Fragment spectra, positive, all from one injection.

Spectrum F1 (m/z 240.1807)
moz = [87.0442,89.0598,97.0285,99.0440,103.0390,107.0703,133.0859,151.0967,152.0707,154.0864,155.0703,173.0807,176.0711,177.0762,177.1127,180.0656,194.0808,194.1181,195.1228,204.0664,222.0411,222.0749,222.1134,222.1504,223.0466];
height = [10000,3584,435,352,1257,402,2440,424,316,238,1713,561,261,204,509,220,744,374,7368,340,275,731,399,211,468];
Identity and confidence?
C10H26NO5+; most likely C10H22O5 as [M+NH4]+. No structure assigned. Likely class: Organooxygen compounds. Confidence 0.88. Eluted at 1.8 min.
Annotated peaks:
m/z 195.1228 C8H19O5+ (C2H7N lost)
m/z 177.1127 C8H17O4+ (C2H9NO lost)
m/z 151.0967 C6H15O4+ (C4H11NO lost)
m/z 107.0703 C4H11O3+
m/z 103.0390 C4H7O3+
m/z 97.0285 C5H5O2+
m/z 89.0598 C4H9O2+
m/z 87.0442 C4H7O2+
Ranked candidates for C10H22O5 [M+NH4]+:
43% 3,6,9,12-Tetraoxatetradecan-1-ol, CCOCCOCCOCCOCCO
57% something else

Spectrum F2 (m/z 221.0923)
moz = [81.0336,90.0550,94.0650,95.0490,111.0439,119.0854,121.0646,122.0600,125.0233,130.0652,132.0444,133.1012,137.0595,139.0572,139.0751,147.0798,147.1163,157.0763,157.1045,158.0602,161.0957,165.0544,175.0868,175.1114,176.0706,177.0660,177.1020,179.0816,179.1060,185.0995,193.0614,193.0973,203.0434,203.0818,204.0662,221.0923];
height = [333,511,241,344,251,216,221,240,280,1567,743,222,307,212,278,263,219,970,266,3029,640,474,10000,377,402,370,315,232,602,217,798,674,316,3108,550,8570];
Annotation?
[M+H]+ of C11H12N2O3; best candidate, uncertain: Oxindolylalanine, NC(CC1C(=O)Nc2ccccc21)C(=O)O. Confidence 0.60. Eluted at 1.8 min.
Annotated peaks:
m/z 221.0923 C11H13N2O3+ precursor
m/z 204.0662 C11H10NO3+ (NH3 lost)
m/z 203.0818 C11H11N2O2+ (H2O lost)
m/z 193.0973 C10H13N2O2+ (CO lost)
m/z 193.0614 C9H9N2O3+ (C2H4 lost)
m/z 176.0706 C10H10NO2+ (CH3NO lost)
m/z 175.0868 C10H11N2O+ (CH2O2 lost)
m/z 165.0544 C9H9O3+ (C2H4N2 lost)
m/z 158.0602 C10H8NO+ (CH5NO2 lost)
m/z 157.0763 C10H9N2+ (CH2O2 + H2O lost)
m/z 132.0444 C8H6NO+ (C3H7NO2 lost)
m/z 130.0652 C9H8N+ (C2H5NO3 lost)
m/z 90.0550 C3H8NO2+
Ranked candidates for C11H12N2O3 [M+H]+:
60% Oxindolylalanine, NC(CC1C(=O)Nc2ccccc21)C(=O)O
4% O=C(O)C1CC2c3ccccc3NOC2N1
4% 2-(3-amino-2-oxo-3,4-dihydro-1H-quinolin-4-yl)acetic acid, NC1C(=O)Nc2ccccc2C1CC(=O)O
3% O=C(O)C1CC2(O)c3ccccc3NC2N1
29% something else

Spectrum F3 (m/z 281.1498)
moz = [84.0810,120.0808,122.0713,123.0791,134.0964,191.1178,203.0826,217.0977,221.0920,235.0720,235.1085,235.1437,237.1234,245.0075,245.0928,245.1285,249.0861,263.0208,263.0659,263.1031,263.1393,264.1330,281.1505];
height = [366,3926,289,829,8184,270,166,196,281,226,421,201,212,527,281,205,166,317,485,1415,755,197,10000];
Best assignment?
C14H21N2O4+; most likely C14H20N2O4 as [M+H]+. No structure assigned. Likely class: Carboxylic acids and derivatives. Confidence 0.83. Eluted at 1.5 min.
Annotated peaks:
m/z 281.1505 C14H21N2O4+ precursor
m/z 263.1393 C14H19N2O3+ (H2O lost)
m/z 235.1085 C12H15N2O3+ (C2H6O lost)
m/z 134.0964 C9H12N+
m/z 120.0808 C8H10N+
m/z 84.0810 C5H10N+
Ranked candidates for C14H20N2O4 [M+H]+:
13% CNC(Cc1ccccc1)C(=O)NC(C(=O)O)C(C)O
6% 2-[[4-(dimethylamino)phenyl]methylamino]pentanedioic acid, CN(C)c1ccc(CNC(CCC(=O)O)C(=O)O)cc1
81% something else

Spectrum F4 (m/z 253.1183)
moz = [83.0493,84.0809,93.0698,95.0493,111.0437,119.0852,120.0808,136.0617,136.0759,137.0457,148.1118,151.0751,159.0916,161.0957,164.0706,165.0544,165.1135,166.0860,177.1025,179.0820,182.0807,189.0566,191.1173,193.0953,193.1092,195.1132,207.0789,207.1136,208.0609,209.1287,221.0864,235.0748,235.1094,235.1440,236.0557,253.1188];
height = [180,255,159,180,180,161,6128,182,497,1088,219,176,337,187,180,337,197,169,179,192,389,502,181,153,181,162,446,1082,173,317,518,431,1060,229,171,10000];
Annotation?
C12H17N2O4+; most likely C12H16N2O4 as [M+H]+. No structure assigned. Confidence 0.80. Eluted at 1.3 min.
Annotated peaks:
m/z 253.1188 C12H17N2O4+ precursor
m/z 209.1287 C11H17N2O2+ (CO2 lost)
m/z 207.1136 C11H15N2O2+ (CH2O2 lost)
m/z 182.0807 C9H12NO3+ (C3H5NO lost)
m/z 165.0544 C9H9O3+ (C3H8N2O lost)
m/z 159.0916 C10H11N2+ (C2H6O4 lost)
m/z 136.0759 C8H10NO+
m/z 120.0808 C8H10N+
m/z 84.0809 C5H10N+

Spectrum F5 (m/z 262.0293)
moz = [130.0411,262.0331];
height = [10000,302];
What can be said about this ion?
[M+H]+ of C8H8FN3O4S; best candidate, uncertain: Emtricitabine carboxylic acid, Nc1nc(=O)n(C2CSC(C(=O)O)O2)cc1F. A better scan would help confirm this. Confidence 0.56. Eluted at 1.2 min.
Annotated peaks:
m/z 130.0411 C4H5FN3O+
Ranked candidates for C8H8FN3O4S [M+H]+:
56% Emtricitabine carboxylic acid, Nc1nc(=O)n(C2CSC(C(=O)O)O2)cc1F
44% something else

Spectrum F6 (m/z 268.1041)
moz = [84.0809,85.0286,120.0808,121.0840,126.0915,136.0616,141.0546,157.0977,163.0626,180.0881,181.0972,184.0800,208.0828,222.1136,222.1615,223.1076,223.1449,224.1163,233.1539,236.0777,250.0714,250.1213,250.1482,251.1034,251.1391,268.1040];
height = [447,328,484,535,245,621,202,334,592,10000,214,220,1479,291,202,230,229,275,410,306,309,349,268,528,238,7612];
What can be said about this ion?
Best ion formula, uncertain: C10H14N5O4+. This spectrum alone may not be enough to confirm it. Confidence 0.71. Eluted at 1.4 min.
Annotated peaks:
m/z 268.1040 C10H14N5O4+ precursor
m/z 208.0828 C8H10N5O2+ (C2H4O2 lost)
m/z 180.0881 C7H10N5O+ (C3H4O3 lost)
m/z 136.0616 C5H6N5+
m/z 120.0808 C8H10N+
m/z 84.0809 C5H10N+
Ranked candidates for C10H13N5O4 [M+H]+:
41% Adenosine, Nc1ncnc2c1ncn2C1OC(CO)C(O)C1O
59% something else

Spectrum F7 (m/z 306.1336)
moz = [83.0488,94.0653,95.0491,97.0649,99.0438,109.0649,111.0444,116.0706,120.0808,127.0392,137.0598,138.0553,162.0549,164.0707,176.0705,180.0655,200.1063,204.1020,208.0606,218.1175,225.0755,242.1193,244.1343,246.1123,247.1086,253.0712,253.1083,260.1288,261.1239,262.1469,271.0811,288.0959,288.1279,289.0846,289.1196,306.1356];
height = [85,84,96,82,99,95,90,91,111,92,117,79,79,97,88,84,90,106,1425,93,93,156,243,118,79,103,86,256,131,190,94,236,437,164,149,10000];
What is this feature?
Neutral losses: CH2O2 to 260.1288. Small ions: 138.0553 C7H8NO2+, 137.0598 C8H9O2+, 127.0392 C6H7O3+, 120.0808 C8H10N+, 116.0706 C5H10NO2+, 111.0444 C6H7O2+, 109.0649 C7H9O+, 99.0438 C5H7O2+, 97.0649 C6H9O+, 95.0491 C6H7O+, 94.0653 C6H8N+, 83.0488 C5H7O+. Eluted at 1.8 min.

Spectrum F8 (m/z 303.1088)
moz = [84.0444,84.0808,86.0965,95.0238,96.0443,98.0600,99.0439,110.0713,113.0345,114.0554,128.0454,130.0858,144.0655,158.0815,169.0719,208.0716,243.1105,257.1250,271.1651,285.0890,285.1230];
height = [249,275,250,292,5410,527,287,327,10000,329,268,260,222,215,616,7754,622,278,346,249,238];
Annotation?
Candidate ion formulas, none certain: C14H15N4O4+ (score 0.62, explains 84%). Top candidate: [M+H]+ of C14H14N4O4. Under C14H15N4O4+: fragment formulas: 208.0716 C9H10N3O3+, 169.0719 C6H9N4O2+, 113.0345 C4H5N2O2+, 98.0600 C5H8NO+, 96.0443 C5H6NO+. Eluted at 1.9 min.

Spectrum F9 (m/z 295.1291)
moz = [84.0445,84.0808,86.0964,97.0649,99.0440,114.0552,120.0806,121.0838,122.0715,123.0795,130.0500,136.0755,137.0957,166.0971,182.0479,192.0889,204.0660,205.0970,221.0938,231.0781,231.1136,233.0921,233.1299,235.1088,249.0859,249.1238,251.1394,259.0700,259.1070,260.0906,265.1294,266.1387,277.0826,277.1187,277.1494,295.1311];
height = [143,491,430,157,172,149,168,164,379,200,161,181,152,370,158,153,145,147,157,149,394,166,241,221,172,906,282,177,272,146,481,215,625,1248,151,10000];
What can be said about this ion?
Neutral losses: H2O to 277.1187, CO2 to 251.1394, CH2O2 to 249.1238, CH2O2 + H2O to 231.1136. Small ions: 166.0971 C8H12N3O+, 137.0957 C9H13O+, 136.0755 C8H10NO+, 130.0500 C5H8NO3+, 122.0715 C6H8N3+, 120.0806 C8H10N+, 114.0552 C5H8NO2+, 99.0440 C5H7O2+, 97.0649 C6H9O+, 86.0964 C5H12N+, 84.0808 C5H10N+, 84.0445 C4H6NO+. Possible markers: 86.0964 (leucine or isoleucine immonium), 84.0808 (lysine or pipecolate immonium). Eluted at 1.2 min.

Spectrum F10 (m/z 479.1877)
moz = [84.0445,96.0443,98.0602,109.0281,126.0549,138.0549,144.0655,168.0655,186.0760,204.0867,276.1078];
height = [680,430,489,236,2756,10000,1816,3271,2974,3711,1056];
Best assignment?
Likely (NAG)(NAM)-None, CC(=O)NC1C(OC2C(CO)OC(O)C(NC(C)=O)C2OC(C)C(=O)O)OC(CO)C(O)C1O or a close isomer (C19H32N2O13, [M+H-H2O]+). Likely class: Organooxygen compounds. Confidence 0.82. Eluted at 1.6 min.
Annotated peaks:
m/z 276.1078 C11H18NO7+
m/z 204.0867 C8H14NO5+
m/z 186.0760 C8H12NO4+
m/z 168.0655 C8H10NO3+
m/z 144.0655 C6H10NO3+
m/z 138.0549 C7H8NO2+
m/z 126.0549 C6H8NO2+
m/z 98.0602 C5H8NO+
m/z 96.0443 C5H6NO+
m/z 84.0445 C4H6NO+
Ranked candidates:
48% (NAG)(NAM)-None, CC(=O)NC1C(OC2C(CO)OC(O)C(NC(C)=O)C2OC(C)C(=O)O)OC(CO)C(O)C1O as [M+H-H2O]+
7% (NAG)(anNAM)-None, CC(=O)NC1C(OC2C3COC(O3)C(NC(C)=O)C2OC(C)C(=O)O)OC(CO)C(O)C1O as [M+H]+
7% beta-MurNAc-(1->4)-GlcpNAc, CC(=O)NC1C(O)OC(CO)C(OC2OC(CO)C(O)C(OC(C)C(=O)O)C2NC(C)=O)C1O as [M+H-H2O]+
3% CC(=O)NC1C(OC(=O)C(C)OC2C(O)C(CO)OC(O)C2NC(C)=O)OC(CO)C(O)C1O as [M+H-H2O]+
35% something else

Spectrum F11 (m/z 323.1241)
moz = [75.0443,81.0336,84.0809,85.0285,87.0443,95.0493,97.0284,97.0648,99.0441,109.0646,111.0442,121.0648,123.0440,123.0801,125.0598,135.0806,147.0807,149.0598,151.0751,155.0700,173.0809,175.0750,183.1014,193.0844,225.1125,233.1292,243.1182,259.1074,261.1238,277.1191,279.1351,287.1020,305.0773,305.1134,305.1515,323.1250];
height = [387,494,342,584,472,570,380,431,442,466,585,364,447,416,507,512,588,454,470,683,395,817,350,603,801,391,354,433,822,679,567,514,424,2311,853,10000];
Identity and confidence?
Best ion formula, uncertain: C15H19N2O6+. Confidence 0.54. Eluted at 2.0 min.
Annotated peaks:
m/z 323.1250 C15H19N2O6+ precursor
m/z 305.1134 C15H17N2O5+ (H2O lost)
m/z 287.1020 C15H15N2O4+ (2 H2O lost)
m/z 277.1191 C14H17N2O4+ (CH2O2 lost)
m/z 261.1238 C14H17N2O3+ (CH2O3 lost)
m/z 259.1074 C14H15N2O3+ (CH2O2 + H2O lost)
m/z 233.1292 C13H17N2O2+ (C2H2O4 lost)
m/z 225.1125 C12H17O4+ (C3H2N2O2 lost)
m/z 183.1014 C10H15O3+
m/z 175.0750 C11H11O2+
m/z 173.0809 C8H13O4+
m/z 155.0700 C8H11O3+
m/z 151.0751 C9H11O2+
m/z 149.0598 C9H9O2+
m/z 147.0807 C10H11O+
m/z 125.0598 C7H9O2+
m/z 123.0440 C7H7O2+
m/z 121.0648 C8H9O+
m/z 111.0442 C6H7O2+
m/z 109.0646 C7H9O+
m/z 99.0441 C5H7O2+
m/z 97.0648 C6H9O+
m/z 97.0284 C5H5O2+
m/z 95.0493 C6H7O+
m/z 87.0443 C4H7O2+
m/z 85.0285 C4H5O2+
m/z 84.0809 C5H10N+
m/z 81.0336 C5H5O+
m/z 75.0443 C3H7O2+
Ranked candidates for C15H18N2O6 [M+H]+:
18% O=C(O)C1=NC(C(=O)O)CC(C=CN2CCCCC2C(=O)O)=C1 (in silico)
82% something else

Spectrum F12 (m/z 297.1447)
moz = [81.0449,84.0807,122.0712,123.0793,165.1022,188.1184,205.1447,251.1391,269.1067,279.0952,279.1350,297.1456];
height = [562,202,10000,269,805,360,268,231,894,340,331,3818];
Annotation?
C15H17N6O+; most likely C15H16N6O as [M+H]+. No structure assigned. Confidence 0.70. Eluted at 1.5 min.
Annotated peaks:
m/z 297.1456 C15H17N6O+ precursor
m/z 165.1022 C9H13N2O+
m/z 122.0712 C6H8N3+
m/z 81.0449 C4H5N2+

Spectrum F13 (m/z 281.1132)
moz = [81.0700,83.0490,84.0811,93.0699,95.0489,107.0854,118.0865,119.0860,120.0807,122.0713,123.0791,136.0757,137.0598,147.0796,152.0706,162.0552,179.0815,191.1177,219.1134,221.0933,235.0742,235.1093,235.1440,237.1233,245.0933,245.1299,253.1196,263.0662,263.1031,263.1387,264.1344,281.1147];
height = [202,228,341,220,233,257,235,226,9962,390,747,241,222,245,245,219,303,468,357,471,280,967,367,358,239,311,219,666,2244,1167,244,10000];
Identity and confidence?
C13H17N2O5+; most likely C13H16N2O5 as [M+H]+. No structure assigned. Confidence 0.83. Eluted at 1.3 min.
Annotated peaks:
m/z 281.1147 C13H17N2O5+ precursor
m/z 263.1031 C13H15N2O4+ (H2O lost)
m/z 191.1177 C11H15N2O+ (C2H2O4 lost)
m/z 120.0807 C8H10N+

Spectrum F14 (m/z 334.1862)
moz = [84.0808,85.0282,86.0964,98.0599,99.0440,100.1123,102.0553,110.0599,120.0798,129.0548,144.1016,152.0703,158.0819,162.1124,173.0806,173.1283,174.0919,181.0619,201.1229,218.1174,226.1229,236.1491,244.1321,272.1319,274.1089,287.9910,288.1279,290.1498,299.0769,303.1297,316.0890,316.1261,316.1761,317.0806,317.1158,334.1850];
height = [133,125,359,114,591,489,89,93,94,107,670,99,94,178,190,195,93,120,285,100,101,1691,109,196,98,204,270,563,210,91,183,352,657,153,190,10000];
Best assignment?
Candidate ion formulas, none certain: C15H28NO7+ (score 0.90, explains 53%). Top candidate: [M+H]+ of C15H27NO7. Under C15H28NO7+: assigned ions: 316.1761 C15H26NO6+, 244.1321 C15H18NO2+, 236.1491 C10H22NO5+, 218.1174 C13H16NO2+, 174.0919 C11H12NO+, 173.0806 C8H13O4+, 162.1124 C7H16NO3+, 158.0819 C7H12NO3+, 152.0703 C8H10NO2+, 144.1016 C7H14NO2+, 129.0548 C6H9O3+, 120.0798 C8H10N+, 110.0599 C6H8NO+, 102.0553 C4H8NO2+, 100.1123 C6H14N+, 99.0440 C5H7O2+, 98.0599 C5H8NO+, 86.0964 C5H12N+, 85.0282 C4H5O2+, 84.0808 C5H10N+. Neutral losses: H2O to 316.1761. Eluted at 1.2 min.

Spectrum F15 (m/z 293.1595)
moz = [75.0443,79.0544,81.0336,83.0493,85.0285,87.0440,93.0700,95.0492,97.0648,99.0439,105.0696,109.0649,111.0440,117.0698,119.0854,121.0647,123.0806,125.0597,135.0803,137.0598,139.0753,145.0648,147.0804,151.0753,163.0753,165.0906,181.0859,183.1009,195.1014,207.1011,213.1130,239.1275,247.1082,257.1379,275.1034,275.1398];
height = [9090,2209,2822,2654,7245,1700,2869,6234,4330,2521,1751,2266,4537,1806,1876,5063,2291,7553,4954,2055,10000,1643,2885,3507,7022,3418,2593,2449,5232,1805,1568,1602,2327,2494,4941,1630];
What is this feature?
Candidate ion formulas, none certain: C13H25O7+ (score 0.85, explains 95%). Top candidate: [M+H]+ of C13H24O7. Under C13H25O7+: assigned ions: 257.1379 C13H21O5+, 239.1275 C13H19O4+, 213.1130 C11H17O4+, 207.1011 C12H15O3+, 195.1014 C11H15O3+, 183.1009 C10H15O3+, 181.0859 C10H13O3+, 165.0906 C10H13O2+, 163.0753 C10H11O2+, 151.0753 C9H11O2+, 147.0804 C10H11O+, 145.0648 C10H9O+, 139.0753 C8H11O2+, 137.0598 C8H9O2+, 125.0597 C7H9O2+, 121.0647 C8H9O+, 119.0854 C9H11+, 117.0698 C9H9+, 111.0440 C6H7O2+, 109.0649 C7H9O+, 105.0696 C8H9+, 99.0439 C5H7O2+, 97.0648 C6H9O+, 95.0492 C6H7O+, 93.0700 C7H9+, 87.0440 C4H7O2+, 85.0285 C4H5O2+, 83.0493 C5H7O+, 81.0336 C5H5O+, 79.0544 C6H7+, 75.0443 C3H7O2+. Neutral losses: 2 H2O to 257.1379, 3 H2O to 239.1275. Eluted at 1.3 min.

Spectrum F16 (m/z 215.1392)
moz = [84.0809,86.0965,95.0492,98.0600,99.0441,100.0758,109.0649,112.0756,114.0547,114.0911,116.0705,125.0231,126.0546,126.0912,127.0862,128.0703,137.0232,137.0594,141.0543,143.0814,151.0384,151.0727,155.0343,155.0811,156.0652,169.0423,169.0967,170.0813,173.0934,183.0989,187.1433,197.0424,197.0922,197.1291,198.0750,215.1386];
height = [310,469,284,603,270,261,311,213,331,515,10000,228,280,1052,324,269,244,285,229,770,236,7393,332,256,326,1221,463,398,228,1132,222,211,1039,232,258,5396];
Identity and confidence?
C10H19N2O3+; most likely C10H18N2O3 as [M+H]+. No structure assigned. Likely class: Carboxylic acids and derivatives. Confidence 0.81. Eluted at 1.2 min.
Annotated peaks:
m/z 215.1386 C10H19N2O3+ precursor
m/z 169.0967 C8H13N2O2+ (C2H6O lost)
m/z 143.0814 C6H11N2O2+ (C4H8O lost)
m/z 126.0912 C7H12NO+ (C3H7NO2 lost)
m/z 116.0705 C5H10NO2+ (C5H9NO lost)
m/z 114.0911 C6H12NO+
m/z 98.0600 C5H8NO+
m/z 86.0965 C5H12N+
Ranked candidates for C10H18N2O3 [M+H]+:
8% 1-[2-(propan-2-ylamino)acetyl]pyrrolidine-2-carboxylic acid, CC(C)NCC(=O)N1CCCC1C(=O)O
5% Valylproline, CC(C)C(N)C(=O)N1CCCC1C(=O)O
87% something else

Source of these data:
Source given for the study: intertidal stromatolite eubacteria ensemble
Mass spectrometer: Q Exactive
Preparation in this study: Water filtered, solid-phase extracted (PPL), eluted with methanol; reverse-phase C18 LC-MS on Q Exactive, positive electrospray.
Sample: method: C18 reverse phase, positive ESI, Q Exactive; site: S7; extract: methanol (100%); material: pool water (dissolved organic matter); setting: stromatolite barrage pool
Study: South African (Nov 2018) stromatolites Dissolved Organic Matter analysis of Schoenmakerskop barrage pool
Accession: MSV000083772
